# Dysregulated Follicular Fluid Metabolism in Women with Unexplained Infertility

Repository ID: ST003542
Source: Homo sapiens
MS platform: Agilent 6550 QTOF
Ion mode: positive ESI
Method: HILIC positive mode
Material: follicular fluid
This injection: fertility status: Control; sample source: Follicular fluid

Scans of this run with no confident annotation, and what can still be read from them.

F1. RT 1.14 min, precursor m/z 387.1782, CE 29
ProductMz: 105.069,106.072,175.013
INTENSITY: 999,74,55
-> Tentatively Cc1ccc(C2OC3COC(c4ccc(C)cc4)OC3C(C(O)CO)O2)cc1 (C22H26O6, [M+H]+).
Structure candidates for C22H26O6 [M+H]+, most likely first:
Cc1ccc(C2OC3COC(c4ccc(C)cc4)OC3C(C(O)CO)O2)cc1: 0.50
Cc1ccc(C2OCC(C3OC(c4ccc(C)cc4)OC3C(O)CO)O2)cc1: 0.05
Cc1ccc(C2OCC(C(O)C(O)C3COC(c4ccc(C)cc4)O3)O2)cc1: 0.04
none of these: 0.41
Fragment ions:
105.069: C8H9+

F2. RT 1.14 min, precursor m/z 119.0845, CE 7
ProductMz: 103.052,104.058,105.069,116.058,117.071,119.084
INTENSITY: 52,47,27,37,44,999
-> The ion is C9H11+. A better scan would help confirm this.

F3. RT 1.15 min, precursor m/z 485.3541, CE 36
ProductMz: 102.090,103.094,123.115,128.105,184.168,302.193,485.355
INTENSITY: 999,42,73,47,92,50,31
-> [M+H]+ of C26H48N2O6; a weak lead is CC1(C)CC(OC(=O)CCC(=O)OC2CC(C)(C)N(CCO)C(C)(C)C2)CC(C)(C)N1CCO or something close to it.
Structure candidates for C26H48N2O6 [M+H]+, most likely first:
CC1(C)CC(OC(=O)CCC(=O)OC2CC(C)(C)N(CCO)C(C)(C)C2)CC(C)(C)N1CCO: 0.42
CCON1C(C)(C)CC(OC(=O)CCC(=O)OC2CC(C)(C)N(OCC)C(C)(C)C2)CC1(C)C: 0.04
none of these: 0.54
Fragment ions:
485.355: precursor
302.193: C15H28NO5+
184.168: C11H22NO+
128.105: C7H14NO+
123.115: C9H15+
102.090: C5H12NO+

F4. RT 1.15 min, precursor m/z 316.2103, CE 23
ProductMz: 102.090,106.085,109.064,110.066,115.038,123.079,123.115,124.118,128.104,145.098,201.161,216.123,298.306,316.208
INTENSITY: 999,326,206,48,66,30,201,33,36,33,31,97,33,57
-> Tentatively COC(=O)CCC(=O)OCCN1C(C)(C)CC(O)CC1(C)C (C16H29NO5, [M+H]+). A better scan would help confirm this. The spectrum may be mixed.
Structure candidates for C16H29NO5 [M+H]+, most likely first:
COC(=O)CCC(=O)OCCN1C(C)(C)CC(O)CC1(C)C: 0.61
none of these: 0.39
Fragment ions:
316.208: precursor
123.115: C9H15+
115.038: C5H7O3+
109.064: C7H9O+
106.085: C4H12NO2+
102.090: C5H12NO+

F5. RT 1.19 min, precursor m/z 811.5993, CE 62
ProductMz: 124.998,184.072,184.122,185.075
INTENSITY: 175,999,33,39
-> Likely the lipid PC 38:4 (C46H84NO8P, [M+H]+). The selected precursor is its M+1 isotope peak.

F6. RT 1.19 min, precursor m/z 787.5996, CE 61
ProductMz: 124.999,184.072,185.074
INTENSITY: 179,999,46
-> Best ion formula, uncertain: C44H85NO8P+. Likely class: Glycerophospholipids. The selected precursor is its M+1 isotope peak.

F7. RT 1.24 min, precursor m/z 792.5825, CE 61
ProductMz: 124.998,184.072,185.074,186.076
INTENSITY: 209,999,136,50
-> Likely the lipid PC O-38:6 (C46H82NO7P, [M+H]+).
Fragment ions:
184.072: C5H15NO4P+
124.998: C2H6O4P+

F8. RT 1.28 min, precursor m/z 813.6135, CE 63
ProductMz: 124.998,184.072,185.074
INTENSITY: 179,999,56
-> Likely the lipid PC 38:3 (C46H86NO8P, [M+H]+). The selected precursor is its M+1 isotope peak.

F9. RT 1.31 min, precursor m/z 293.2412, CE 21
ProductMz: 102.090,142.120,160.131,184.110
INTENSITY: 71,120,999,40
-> Tentatively Edetol, CC(O)CN(CCN(CC(C)O)CC(C)O)CC(C)O (C14H32N2O4, [M+H]+). This spectrum alone may not be enough to confirm it.
Structure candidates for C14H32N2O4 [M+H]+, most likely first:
Edetol, CC(O)CN(CCN(CC(C)O)CC(C)O)CC(C)O: 0.63
none of these: 0.37
Fragment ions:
160.131: C8H18NO2+
142.120: C8H16NO+
102.090: C5H12NO+

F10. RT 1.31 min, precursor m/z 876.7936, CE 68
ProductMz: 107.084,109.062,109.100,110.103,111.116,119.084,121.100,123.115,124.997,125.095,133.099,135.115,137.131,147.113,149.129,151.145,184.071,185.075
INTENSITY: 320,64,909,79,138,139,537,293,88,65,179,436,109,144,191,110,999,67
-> Small ions: 135.115 C10H15+, 125.095 C8H13O+, 121.100 C9H13+, 119.084 C9H11+, 111.116 C8H15+, 109.100 C8H13+.

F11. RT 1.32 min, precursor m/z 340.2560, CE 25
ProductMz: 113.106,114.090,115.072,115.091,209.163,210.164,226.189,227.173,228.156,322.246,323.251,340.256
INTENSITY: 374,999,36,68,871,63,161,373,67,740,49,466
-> [M+H]+ of C18H33N3O3; a weak lead is O=C1CCCCCNC(=O)CCCCCNC(=O)CCCCCN1 or something close to it.
Structure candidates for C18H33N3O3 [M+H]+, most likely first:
O=C1CCCCCNC(=O)CCCCCNC(=O)CCCCCN1: 0.42
none of these: 0.58
Fragment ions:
340.256: precursor
322.246: C18H32N3O2+
228.156: C12H22NO3+
227.173: C12H23N2O2+
226.189: C12H24N3O+
209.163: C12H21N2O+
114.090: C6H12NO+
113.106: C6H13N2+

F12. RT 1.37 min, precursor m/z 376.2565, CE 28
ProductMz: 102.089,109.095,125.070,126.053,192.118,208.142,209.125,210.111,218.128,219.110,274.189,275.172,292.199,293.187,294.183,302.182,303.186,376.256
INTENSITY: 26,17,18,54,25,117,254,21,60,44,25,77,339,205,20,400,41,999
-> The ion is C21H34N3O3+.

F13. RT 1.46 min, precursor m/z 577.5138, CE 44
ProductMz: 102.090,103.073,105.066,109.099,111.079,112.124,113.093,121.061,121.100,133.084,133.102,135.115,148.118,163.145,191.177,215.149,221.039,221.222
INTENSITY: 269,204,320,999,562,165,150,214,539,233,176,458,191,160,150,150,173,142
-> Best ion formula, uncertain: C37H69O4+.
Fragment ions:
191.177: C14H23+
135.115: C10H15+
121.100: C9H13+
111.079: C7H11O+
109.099: C8H13+

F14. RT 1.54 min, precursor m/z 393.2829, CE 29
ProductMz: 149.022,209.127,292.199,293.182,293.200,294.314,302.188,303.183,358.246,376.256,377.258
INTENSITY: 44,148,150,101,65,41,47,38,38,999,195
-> [M+NH4]+ of C21H33N3O3; a weak lead is CC(C)(C)C(=O)Nc1cc(NC(=O)C(C)(C)C)cc(NC(=O)C(C)(C)C)c1 or something close to it. Likely class: Benzene and substituted derivatives.
Structure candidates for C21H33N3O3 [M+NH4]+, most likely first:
CC(C)(C)C(=O)Nc1cc(NC(=O)C(C)(C)C)cc(NC(=O)C(C)(C)C)c1: 0.38
N-[3,5-bis(2-methylbutanoylamino)phenyl]-2-methylbutanamide, CCC(C)C(=O)Nc1cc(NC(=O)C(C)CC)cc(NC(=O)C(C)CC)c1: 0.05
none of these: 0.57
Fragment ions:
376.256: C21H34N3O3+
293.182: C16H25N2O3+
292.199: C16H26N3O2+
209.127: C11H17N2O2+
149.022: C8H5O3+

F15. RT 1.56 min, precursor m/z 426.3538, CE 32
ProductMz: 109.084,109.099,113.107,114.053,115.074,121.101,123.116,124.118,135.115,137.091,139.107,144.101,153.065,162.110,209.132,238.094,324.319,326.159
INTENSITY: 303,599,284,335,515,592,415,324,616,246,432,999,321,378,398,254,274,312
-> Best ion formula, uncertain: C25H48NO4+. A better scan would help confirm this.

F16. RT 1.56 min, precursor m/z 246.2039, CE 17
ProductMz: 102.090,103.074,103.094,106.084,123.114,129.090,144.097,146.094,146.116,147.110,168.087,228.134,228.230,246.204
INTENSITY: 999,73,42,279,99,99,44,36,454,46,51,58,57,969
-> Ranked ion formulas (unconfirmed): C13H28NO3+, score 0.80. If right, neutral C13H27NO3, [M+H]+. Assuming C13H28NO3+: fragment formulas: 146.116 C7H16NO2+, 129.090 C7H13O2+, 106.084 C4H12NO2+, 103.074 C5H11O2+, 102.090 C5H12NO+.

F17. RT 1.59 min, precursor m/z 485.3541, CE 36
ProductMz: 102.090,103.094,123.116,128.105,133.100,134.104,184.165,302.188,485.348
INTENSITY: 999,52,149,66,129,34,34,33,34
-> [M+H]+ of C26H48N2O6; a weak lead is CC1(C)CC(OC(=O)CCC(=O)OC2CC(C)(C)N(CCO)C(C)(C)C2)CC(C)(C)N1CCO or something close to it.
Structure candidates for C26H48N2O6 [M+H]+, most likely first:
CC1(C)CC(OC(=O)CCC(=O)OC2CC(C)(C)N(CCO)C(C)(C)C2)CC(C)(C)N1CCO: 0.40
CCON1C(C)(C)CC(OC(=O)CCC(=O)OC2CC(C)(C)N(OCC)C(C)(C)C2)CC1(C)C: 0.04
none of these: 0.56
Fragment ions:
133.100: C10H13+
128.105: C7H14NO+
123.116: C9H15+
102.090: C5H12NO+

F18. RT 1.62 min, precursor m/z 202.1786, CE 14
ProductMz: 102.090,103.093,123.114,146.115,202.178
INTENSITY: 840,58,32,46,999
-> Likely 4-Hydroxy-1-(2-hydroxyethyl)-2,2,6,6-tetramethylpiperidine, CC1(C)CC(O)CC(C)(C)N1CCO (C11H23NO2, [M+H]+).
Structure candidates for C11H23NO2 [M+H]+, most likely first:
4-Hydroxy-1-(2-hydroxyethyl)-2,2,6,6-tetramethylpiperidine, CC1(C)CC(O)CC(C)(C)N1CCO: 0.71
1-(2-hydroxyethyl)-2,2,5,6-tetramethylpiperidin-4-ol, CC1C(O)CC(C)(C)N(CCO)C1C: 0.03
none of these: 0.26
Fragment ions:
202.178: precursor
102.090: C5H12NO+

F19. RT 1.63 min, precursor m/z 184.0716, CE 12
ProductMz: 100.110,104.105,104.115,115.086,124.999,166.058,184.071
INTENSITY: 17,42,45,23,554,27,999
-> The ion is C5H15NO4P+. A better scan would help confirm this.
Fragment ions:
184.071: precursor
124.999: C2H6O4P+
104.105: C5H14NO+

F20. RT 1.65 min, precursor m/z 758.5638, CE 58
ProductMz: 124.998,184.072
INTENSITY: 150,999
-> Likely the lipid PC 34:2 (C42H80NO8P, [M+H]+).
Fragment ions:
184.072: C5H15NO4P+

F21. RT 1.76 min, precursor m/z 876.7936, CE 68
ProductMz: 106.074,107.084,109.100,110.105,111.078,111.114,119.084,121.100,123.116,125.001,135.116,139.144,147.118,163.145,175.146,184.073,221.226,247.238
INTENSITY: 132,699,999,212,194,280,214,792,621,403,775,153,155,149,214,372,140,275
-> Small ions: 135.116 C10H15+, 123.116 C9H15+, 121.100 C9H13+, 107.084 C8H11+.

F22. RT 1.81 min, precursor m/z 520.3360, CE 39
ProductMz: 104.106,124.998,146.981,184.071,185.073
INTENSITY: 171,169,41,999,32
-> Ion C26H51NO7P+, likely [M+H]+ of C26H50NO7P; structure open.
Fragment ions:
184.071: C5H15NO4P+
124.998: C2H6O4P+
104.106: C5H14NO+

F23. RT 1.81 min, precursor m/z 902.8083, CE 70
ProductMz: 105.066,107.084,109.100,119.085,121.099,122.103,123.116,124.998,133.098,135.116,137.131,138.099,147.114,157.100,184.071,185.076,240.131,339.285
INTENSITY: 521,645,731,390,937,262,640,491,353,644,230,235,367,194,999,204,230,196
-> Small ions: 157.100 C12H13+, 135.116 C10H15+, 119.085 C9H11+, 109.100 C8H13+, 107.084 C8H11+.

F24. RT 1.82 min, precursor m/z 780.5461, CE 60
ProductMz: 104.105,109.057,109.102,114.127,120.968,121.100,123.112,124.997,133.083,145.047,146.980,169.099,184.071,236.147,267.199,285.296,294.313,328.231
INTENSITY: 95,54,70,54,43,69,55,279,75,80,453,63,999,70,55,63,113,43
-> Likely the lipid PC 36:5 (C44H78NO8P, [M+H]+). A better scan would help confirm this.
Fragment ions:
294.313: C20H40N+
236.147: C10H22NO5+
184.071: C5H15NO4P+
145.047: C6H9O4+
121.100: C9H13+
120.968: C2H2O4P+
114.127: C7H16N+

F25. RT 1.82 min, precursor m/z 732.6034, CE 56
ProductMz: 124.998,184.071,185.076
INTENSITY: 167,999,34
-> The ion is C41H84N2O6P+. The selected precursor is its M+1 isotope peak.
